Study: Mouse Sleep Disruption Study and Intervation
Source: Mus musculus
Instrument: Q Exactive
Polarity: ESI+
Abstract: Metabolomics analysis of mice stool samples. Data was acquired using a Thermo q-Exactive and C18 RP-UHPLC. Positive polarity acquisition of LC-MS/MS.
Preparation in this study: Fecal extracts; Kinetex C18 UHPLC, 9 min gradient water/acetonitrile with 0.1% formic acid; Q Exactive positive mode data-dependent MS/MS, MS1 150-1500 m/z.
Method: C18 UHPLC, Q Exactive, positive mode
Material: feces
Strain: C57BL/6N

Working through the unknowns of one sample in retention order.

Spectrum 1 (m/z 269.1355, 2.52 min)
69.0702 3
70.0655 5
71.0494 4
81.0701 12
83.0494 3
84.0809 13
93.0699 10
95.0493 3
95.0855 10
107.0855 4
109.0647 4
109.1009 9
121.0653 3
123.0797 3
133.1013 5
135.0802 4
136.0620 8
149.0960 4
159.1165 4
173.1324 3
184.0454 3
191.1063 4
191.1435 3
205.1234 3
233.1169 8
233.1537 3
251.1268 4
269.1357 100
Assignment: Low-mass fragments fit 159.1165 C12H15+, 133.1013 C10H13+, 109.1009 C8H13+, 107.0855 C8H11+, 95.0855 C7H11+, 93.0699 C7H9+, 84.0809 C5H10N+, 81.0701 C6H9+, 70.0655 C4H8N+, 69.0702 C5H9+.

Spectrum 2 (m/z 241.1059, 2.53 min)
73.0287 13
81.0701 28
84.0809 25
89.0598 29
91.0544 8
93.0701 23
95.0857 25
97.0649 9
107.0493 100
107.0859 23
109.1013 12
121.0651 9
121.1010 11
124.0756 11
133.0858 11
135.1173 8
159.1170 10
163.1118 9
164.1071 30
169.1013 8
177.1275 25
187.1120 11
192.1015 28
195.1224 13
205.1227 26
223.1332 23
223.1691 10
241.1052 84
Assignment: Low-mass fragments fit 169.1013 C13H13+, 135.1173 C10H15+, 121.1010 C9H13+, 109.1013 C8H13+, 107.0859 C8H11+, 95.0857 C7H11+, 93.0701 C7H9+, 91.0544 C7H7+, 89.0598 C4H9O2+, 84.0809 C5H10N+, 81.0701 C6H9+, 73.0287 C3H5O2+.

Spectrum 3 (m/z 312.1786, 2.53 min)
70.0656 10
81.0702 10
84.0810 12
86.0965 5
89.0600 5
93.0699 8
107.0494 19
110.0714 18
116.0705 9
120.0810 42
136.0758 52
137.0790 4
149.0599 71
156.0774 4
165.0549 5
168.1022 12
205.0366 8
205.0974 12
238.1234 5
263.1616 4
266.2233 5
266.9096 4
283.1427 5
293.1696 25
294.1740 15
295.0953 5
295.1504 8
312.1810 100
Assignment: Low-mass fragments fit 120.0810 C8H10N+, 116.0705 C5H10NO2+, 93.0699 C7H9+, 89.0600 C4H9O2+, 86.0965 C5H12N+, 84.0810 C5H10N+, 81.0702 C6H9+, 70.0656 C4H8N+.

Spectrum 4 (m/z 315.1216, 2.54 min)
70.0656 3
72.0811 3
84.0810 4
86.0966 5
105.0336 7 C7H5O+
107.0493 26 C7H7O+
112.0757 4
121.0649 2
123.0441 8 C7H7O2+
133.0650 2
140.0705 3
142.1229 3
149.0599 100 C9H9O2+
150.0633 10
161.0595 4 C10H9O2+
252.1952 4
270.2064 8
279.1010 8 C18H15O3+
280.1906 5
297.1116 5 C18H17O4+
297.2278 5
315.1198 3 C18H19O5+ precursor
Assignment: C18H19O5+; most likely C18H18O5 as [M+H]+. No structure assigned. Likely class: Furanoid lignans. Confidence 0.96.
Possible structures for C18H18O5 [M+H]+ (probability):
4-Hydroxyenterolactone, O=C1OCC(Cc2cccc(O)c2)C1Cc1ccc(O)c(O)c1, p=0.23
4'-Hydroxyenterolactone, O=C1OCC(Cc2ccc(O)c(O)c2)C1Cc1cccc(O)c1, p=0.20
5-Hydroxyenterolactone, O=C1OCC(Cc2cccc(O)c2)C1Cc1cc(O)cc(O)c1, p=0.06
2'-Hydroxyenterolactone, O=C1OCC(Cc2cccc(O)c2O)C1Cc1cccc(O)c1, p=0.05
not listed, p=0.46

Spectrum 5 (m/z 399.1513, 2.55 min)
55.0548 7 C4H7+
57.0705 7 C4H9+
70.0656 67 C4H8N+
71.0860 25 C5H11+
72.0811 56 C4H10N+
73.0287 11 C3H5O2+
84.0445 10 C4H6NO+
84.0810 36 C5H10N+
86.0967 81 C5H12N+
89.0600 9 C4H9O2+
98.0605 7 C5H8NO+
101.0599 10 C5H9O2+
110.0713 10
111.0441 11 C6H7O2+
112.0757 8 C6H10NO+
116.0706 26 C5H10NO2+
120.0809 9 C8H10N+
128.1066 7 C7H14NO+
129.0548 8 C6H9O3+
130.0650 6 C9H8N+
133.0860 6 C6H13O3+
143.1178 7 C7H15N2O+
147.0656 9 C6H11O4+
202.0585 11 C7H10N2O5+•
228.0633 11 C11H11NNaO3+
229.1553 35
259.0823 73 C12H14NNaO4+•
399.1472 100
Assignment: Best ion formula, uncertain: C19H24N2NaO6+. This ion alone may not settle the call. Confidence 0.63.

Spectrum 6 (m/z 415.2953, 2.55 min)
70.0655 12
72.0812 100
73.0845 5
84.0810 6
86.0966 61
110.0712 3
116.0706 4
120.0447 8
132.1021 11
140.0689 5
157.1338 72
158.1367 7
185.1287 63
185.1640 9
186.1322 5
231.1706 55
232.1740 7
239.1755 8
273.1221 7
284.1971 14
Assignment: Formula candidates: C25H39N2O3+ (78% of fragment height). The first would be C25H38N2O3 as [M+H]+. Assuming C25H39N2O3+: assigned ions: 273.1221 C15H17N2O3+, 239.1755 C13H23N2O2+, 231.1706 C11H23N2O3+, 185.1640 C10H21N2O+, 185.1287 C9H17N2O2+, 157.1338 C8H17N2O+, 132.1021 C6H14NO2+, 120.0447 C7H6NO+, 86.0966 C5H12N+, 84.0810 C5H10N+, 72.0812 C4H10N+, 70.0655 C4H8N+.

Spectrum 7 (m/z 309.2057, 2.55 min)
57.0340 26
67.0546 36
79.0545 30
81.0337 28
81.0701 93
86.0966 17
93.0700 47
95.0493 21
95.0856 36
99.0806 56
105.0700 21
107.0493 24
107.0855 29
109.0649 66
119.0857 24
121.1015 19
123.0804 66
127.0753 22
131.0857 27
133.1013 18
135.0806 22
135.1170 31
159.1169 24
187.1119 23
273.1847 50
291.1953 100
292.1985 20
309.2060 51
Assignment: Neutral losses: H2O to 291.1953, 2 H2O to 273.1847. Low-mass fragments fit 159.1169 C12H15+, 135.1170 C10H15+, 133.1013 C10H13+, 131.0857 C10H11+, 121.1015 C9H13+, 119.0857 C9H11+, 107.0855 C8H11+, 105.0700 C8H9+, 95.0856 C7H11+, 93.0700 C7H9+, 86.0966 C5H12N+, 81.0701 C6H9+, 79.0545 C6H7+, 67.0546 C5H7+, 57.0340 C3H5O+.

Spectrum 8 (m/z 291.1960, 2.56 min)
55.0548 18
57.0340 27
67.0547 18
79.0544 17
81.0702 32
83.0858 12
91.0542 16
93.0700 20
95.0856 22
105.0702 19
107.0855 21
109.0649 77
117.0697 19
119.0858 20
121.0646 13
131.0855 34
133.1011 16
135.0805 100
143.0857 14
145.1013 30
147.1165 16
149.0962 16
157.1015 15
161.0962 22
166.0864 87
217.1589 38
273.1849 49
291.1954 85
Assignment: Neutral losses: H2O to 273.1849. Low-mass fragments fit 157.1015 C12H13+, 147.1165 C11H15+, 145.1013 C11H13+, 143.0857 C11H11+, 133.1011 C10H13+, 131.0855 C10H11+, 119.0858 C9H11+, 117.0697 C9H9+, 107.0855 C8H11+, 105.0702 C8H9+, 95.0856 C7H11+, 93.0700 C7H9+, 91.0542 C7H7+, 83.0858 C6H11+, 81.0702 C6H9+, 79.0544 C6H7+, 67.0547 C5H7+, 57.0340 C3H5O+, 55.0548 C4H7+.

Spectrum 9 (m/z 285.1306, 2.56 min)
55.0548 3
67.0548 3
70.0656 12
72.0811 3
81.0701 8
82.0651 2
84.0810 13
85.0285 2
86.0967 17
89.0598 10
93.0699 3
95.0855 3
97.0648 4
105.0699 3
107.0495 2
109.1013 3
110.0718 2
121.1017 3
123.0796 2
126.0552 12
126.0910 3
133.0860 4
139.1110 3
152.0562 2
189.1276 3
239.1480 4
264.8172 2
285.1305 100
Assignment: Low-mass fragments fit 121.1017 C9H13+, 109.1013 C8H13+, 105.0699 C8H9+, 95.0855 C7H11+, 93.0699 C7H9+, 89.0598 C4H9O2+, 86.0967 C5H12N+, 85.0285 C4H5O2+, 84.0810 C5H10N+, 82.0651 C5H8N+, 81.0701 C6H9+, 72.0811 C4H10N+, 70.0656 C4H8N+, 67.0548 C5H7+, 55.0548 C4H7+.

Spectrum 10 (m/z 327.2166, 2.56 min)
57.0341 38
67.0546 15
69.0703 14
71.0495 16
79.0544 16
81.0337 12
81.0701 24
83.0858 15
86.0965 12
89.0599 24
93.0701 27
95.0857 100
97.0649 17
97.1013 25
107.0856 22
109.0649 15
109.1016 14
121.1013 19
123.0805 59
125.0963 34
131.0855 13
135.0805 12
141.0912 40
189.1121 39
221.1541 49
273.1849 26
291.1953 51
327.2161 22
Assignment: Neutral losses: 2 H2O to 291.1953, 3 H2O to 273.1849. Low-mass fragments fit 121.1013 C9H13+, 109.1016 C8H13+, 107.0856 C8H11+, 97.1013 C7H13+, 95.0857 C7H11+, 93.0701 C7H9+, 89.0599 C4H9O2+, 86.0965 C5H12N+, 83.0858 C6H11+, 81.0701 C6H9+, 79.0544 C6H7+, 71.0495 C4H7O+, 69.0703 C5H9+, 67.0546 C5H7+, 57.0341 C3H5O+.

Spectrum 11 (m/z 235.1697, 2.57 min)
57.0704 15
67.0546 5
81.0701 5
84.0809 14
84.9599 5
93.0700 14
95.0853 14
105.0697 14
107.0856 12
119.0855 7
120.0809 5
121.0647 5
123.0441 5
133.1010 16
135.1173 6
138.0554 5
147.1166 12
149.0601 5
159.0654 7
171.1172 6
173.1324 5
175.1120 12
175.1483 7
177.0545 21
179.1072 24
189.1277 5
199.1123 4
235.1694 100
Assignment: Neutral losses: C2H6O to 189.1277, C4H8 to 179.1072, C2H4O2 to 175.1483. Low-mass fragments fit 173.1324 C13H17+, 147.1166 C11H15+, 135.1173 C10H15+, 133.1010 C10H13+, 119.0855 C9H11+, 107.0856 C8H11+, 105.0697 C8H9+, 95.0853 C7H11+, 93.0700 C7H9+, 84.0809 C5H10N+, 81.0701 C6H9+, 67.0546 C5H7+, 57.0704 C4H9+.

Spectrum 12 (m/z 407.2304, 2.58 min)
70.0655 10 C4H8N+
72.0811 5 C4H10N+
81.0700 4 C6H9+
84.0810 10 C5H10N+
86.0966 37 C5H12N+
110.0714 4 C5H8N3+
116.0705 4 C5H10NO2+
118.0501 5 C4H8NO3+
120.0809 100 C8H10N+
121.0842 9
123.0806 4 C8H11O+
132.1022 8 C6H14NO2+
136.0758 9 C8H10NO+
143.1181 14 C7H15N2O+
155.1069 4 C9H15O2+
164.1071 4 C10H14NO+
189.1240 19 C8H17N2O3+
191.1181 68 C11H15N2O+
192.1220 9
210.1128 3
219.1136 24 C12H15N2O2+
249.1604 4 C14H21N2O2+
276.1346 7 C14H18N3O3+
291.1945 12
323.1967 14 C17H27N2O4+
324.2002 2
346.1753 5 C18H24N3O4+
371.2186 2
Assignment: C20H31N4O5+; most likely C20H30N4O5 as [M+H]+. No structure assigned. Likely class: Polypeptides. Confidence 0.96.
Possible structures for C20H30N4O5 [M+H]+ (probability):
CCC(C)C(NC(=O)CNC(=O)C(Cc1ccccc1)NC(=O)C(C)N)C(=O)O (in silico), p=0.10
CC(C)CC(NC(=O)CNC(=O)C(Cc1ccccc1)NC(=O)C(C)N)C(=O)O (in silico), p=0.03
not listed, p=0.87

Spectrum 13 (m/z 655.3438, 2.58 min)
55.0548 7 C4H7+
56.0502 6 C3H6N+
70.0656 84 C4H8N+
72.0812 45 C4H10N+
74.0604 8 C3H8NO+
84.0448 22 C4H6NO+
84.0809 31 C5H10N+
86.0966 89 C5H12N+
101.0707 9 C4H9N2O+
102.0553 7 C4H8NO2+
110.0715 12 C5H8N3+
115.0863 7 C5H11N2O+
116.0705 14 C5H10NO2+
120.0812 25 C8H10N+
120.9345 6
129.1025 26 C6H13N2O+
136.0762 10 C8H10NO+
140.0691 6 C5H11NNaO2+
159.1127 6 C7H15N2O2+
358.1370 27
411.2019 13
457.2044 32
510.2717 9
556.2754 42
655.3455 100 C31H48N6NaO8+ precursor
Assignment: Best ion formula, uncertain: C31H48N6NaO8+. Confidence 0.68.

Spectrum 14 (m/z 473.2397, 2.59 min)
60.0450 3
70.0655 27 C4H8N+
72.0811 61 C4H10N+
74.0602 4 C3H8NO+
84.0446 9 C4H6NO+
84.0809 19 C5H10N+
86.0966 100 C5H12N+
87.0999 3
97.0760 4 C5H9N2+
102.0550 4 C4H8NO2+
103.0390 19 C4H7O3+
110.0713 4
114.1027 45 C5H12N3+
116.0708 10 C5H10NO2+
120.0807 4 C8H10N+
129.1021 12 C6H13N2O+
130.0865 5 C6H12NO2+
131.1291 13 C5H15N4+
132.1022 4
185.1657 3
215.1389 13 C10H19N2O3+
229.1186 4
231.1716 5 C11H23N2O3+
243.1336 16 C11H19N2O4+
255.1016 12 C16H15O3+
291.1948 4 C18H27O3+
297.1118 18 C18H17O4+
473.2391 64 C24H33N4O6+ precursor
Assignment: C24H33N4O6+; most likely C24H32N4O6 as [M+H]+. No structure assigned. A better scan would help confirm this. Confidence 0.84.

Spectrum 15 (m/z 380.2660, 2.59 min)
57.0341 33 C3H5O+
67.0547 21 C5H7+
70.0656 37
71.0496 17 C4H7O+
81.0702 35 C6H9+
83.0494 22 C5H7O+
86.0967 37
93.0703 20 C7H9+
95.0857 49 C7H11+
97.0649 38 C6H9O+
107.0856 31 C8H11+
109.0648 26 C7H9O+
109.1014 32 C8H13+
111.0805 19 C7H11O+
120.0811 19
123.0805 27 C8H11O+
125.0961 17 C8H13O+
137.0962 19 C9H13O+
141.0911 19 C8H13O2+
155.1069 63 C9H15O2+
173.0930 19
189.1120 21 C9H17O4+
221.1536 28
251.1637 17 C15H23O3+
273.1842 29
291.1953 100 C18H27O3+
292.1989 20
309.2059 37 C18H29O4+
Assignment: Best ion formula, uncertain: C18H38NO7+. Confidence 0.78.

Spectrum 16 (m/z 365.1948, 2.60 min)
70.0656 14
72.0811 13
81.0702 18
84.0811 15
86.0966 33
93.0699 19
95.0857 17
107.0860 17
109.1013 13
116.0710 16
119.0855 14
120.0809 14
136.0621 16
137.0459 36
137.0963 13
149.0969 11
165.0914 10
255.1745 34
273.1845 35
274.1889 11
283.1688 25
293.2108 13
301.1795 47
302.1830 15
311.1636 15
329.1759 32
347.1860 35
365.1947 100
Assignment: Neutral losses: H2O to 347.1860, 3 H2O to 311.1636, CH2O2 + H2O to 301.1795. Low-mass fragments fit 149.0969 C10H13O+, 120.0809 C8H10N+, 119.0855 C9H11+, 116.0710 C5H10NO2+, 109.1013 C8H13+, 107.0860 C8H11+, 95.0857 C7H11+, 93.0699 C7H9+, 86.0966 C5H12N+, 84.0811 C5H10N+, 81.0702 C6H9+, 72.0811 C4H10N+, 70.0656 C4H8N+.

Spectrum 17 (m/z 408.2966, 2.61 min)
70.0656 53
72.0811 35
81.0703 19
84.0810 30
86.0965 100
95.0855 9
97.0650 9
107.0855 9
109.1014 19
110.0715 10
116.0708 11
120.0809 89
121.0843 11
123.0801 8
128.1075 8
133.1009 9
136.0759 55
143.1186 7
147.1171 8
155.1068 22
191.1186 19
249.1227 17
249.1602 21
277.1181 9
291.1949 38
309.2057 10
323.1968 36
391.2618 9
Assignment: Low-mass fragments fit 147.1171 C11H15+, 143.1186 C7H15N2O+, 133.1009 C10H13+, 128.1075 C7H14NO+, 120.0809 C8H10N+, 116.0708 C5H10NO2+, 109.1014 C8H13+, 107.0855 C8H11+, 95.0855 C7H11+, 86.0965 C5H12N+, 84.0810 C5H10N+, 81.0703 C6H9+, 72.0811 C4H10N+, 70.0656 C4H8N+. Formula candidates: C21H38N5O3+ (97% of fragment height).

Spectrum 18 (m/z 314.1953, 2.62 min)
58.0657 4
70.0655 18
84.0810 17
86.0967 4
105.0337 7 C7H5O+
110.0966 5
112.1120 6
127.1231 2
130.0865 3
133.0650 4 C9H9O+
149.0599 43 C9H9O2+
154.0867 2
156.1023 3 C8H14NO2+
163.1114 1
173.1286 3
182.1536 2 C11H20NO+
199.1078 2
227.1275 1
227.2120 2
254.1749 21 C14H24NO3+
255.1776 3
268.0979 1
271.2018 5
296.1850 7 C16H26NO4+
297.1880 1
314.1956 100 C16H28NO5+ precursor
Assignment: Best ion formula, uncertain: C16H28NO5+. This spectrum alone may not be enough to confirm it. Confidence 0.58.

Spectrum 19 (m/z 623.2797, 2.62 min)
70.0655 16 C4H8N+
72.0811 15 C4H10N+
74.0604 13 C3H8NO+
84.0446 7 C4H6NO+
84.0809 7 C5H10N+
86.0966 30 C5H12N+
120.0807 5 C8H10N+
129.1024 8 C6H13N2O+
130.0653 6 C9H8N+
136.0758 82 C8H10NO+
137.0793 7
145.0609 8 C5H9N2O3+
146.0602 73 C9H8NO+
147.0636 6
159.0920 31 C10H11N2+
159.1127 5 C7H15N2O2+
160.0942 4
187.1081 5 C8H15N2O3+
188.0708 100 C11H10NO2+
189.0753 8
205.0974 44 C11H13N2O2+
245.1283 11 C14H17N2O2+
273.1231 69 C15H17N2O3+
274.1272 10
301.1180 14 C16H17N2O4+
306.1449 17 C15H20N3O4+
318.1453 13 C16H20N3O4+
356.1597 7 C19H22N3O4+
Assignment: Best ion formula, uncertain: C31H39N6O8+. Confidence 0.76.
